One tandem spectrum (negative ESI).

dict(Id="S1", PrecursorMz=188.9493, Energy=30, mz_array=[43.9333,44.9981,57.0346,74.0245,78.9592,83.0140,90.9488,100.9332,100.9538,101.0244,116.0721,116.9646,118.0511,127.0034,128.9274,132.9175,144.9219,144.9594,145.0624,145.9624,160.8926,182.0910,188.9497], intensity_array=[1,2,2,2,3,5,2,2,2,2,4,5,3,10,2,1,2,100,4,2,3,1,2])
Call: Precursor loses CO2 to 144.9594. No formula scored well. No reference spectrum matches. It comes off at 0.9 min.

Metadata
Organism: Lacticaseibacillus casei
Instrument: Thermo Orbitrap Exploris 120
Preparation in this study: Cells grown overnight in MRS, treated with 1.5 mM H2O2 for 2 h at 37 C, washed, pelleted. UPLC (HSS T3 reversed phase) with Orbitrap Exploris 120, positive and negative modes, DDA.
Dose: 1.5 mM
Material: bacterial cells
Medium: MRS
Treatment: hydrogen peroxide oxidative stress
Method: negative ion mode, reversed phase
Time: 2 hours
Genotype: evolved strain
Title: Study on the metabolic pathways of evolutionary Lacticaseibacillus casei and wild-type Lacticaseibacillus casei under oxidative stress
